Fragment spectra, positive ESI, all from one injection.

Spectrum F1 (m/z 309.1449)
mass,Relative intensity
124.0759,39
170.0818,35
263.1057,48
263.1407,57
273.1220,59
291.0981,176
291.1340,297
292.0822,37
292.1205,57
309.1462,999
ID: The ion is C15H21N2O5+. It comes off at 1.9 min.

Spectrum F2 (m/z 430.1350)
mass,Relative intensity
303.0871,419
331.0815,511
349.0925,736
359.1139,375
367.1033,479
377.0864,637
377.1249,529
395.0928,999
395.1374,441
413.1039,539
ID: Ion C18H24NO11+, likely [M+NH4]+ of C18H20O11; structure open. It comes off at 1.9 min.
Peak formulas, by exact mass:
- 377.0864 C18H17O9+ (loss of 2 H2O + NH3)
- 367.1033 C17H19O9+ (loss of CH5NO2)
- 349.0925 C17H17O8+ (loss of CH7NO3)
- 331.0815 C17H15O7+ (loss of CH9NO4)
- 303.0871 C16H15O6+ (loss of C2H9NO5)

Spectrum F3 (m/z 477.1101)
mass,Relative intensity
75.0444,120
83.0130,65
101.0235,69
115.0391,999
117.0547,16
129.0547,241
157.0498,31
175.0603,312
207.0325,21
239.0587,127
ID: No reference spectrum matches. Tentative formulas, best first: C16H21N4O13+ 0.09. Fragments with one fitting formula: 129.0547 C6H9O3+, 115.0391 C5H7O3+, 101.0235 C4H5O3+, 83.0130 C4H3O2+, 75.0444 C3H7O2+. It comes off at 1.9 min.

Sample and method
Source given for the study: environmental samples
Acquired on: Q Exactive
Preparation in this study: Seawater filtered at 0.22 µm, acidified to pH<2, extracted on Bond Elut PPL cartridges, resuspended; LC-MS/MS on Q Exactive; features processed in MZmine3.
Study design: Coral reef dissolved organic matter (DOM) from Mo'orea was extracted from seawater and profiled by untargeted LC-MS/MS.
Setting: coral reef, Mo'orea
Material: seawater DOM (PPL extract)
Method: Q Exactive LC-MS/MS, PPL extract
Study: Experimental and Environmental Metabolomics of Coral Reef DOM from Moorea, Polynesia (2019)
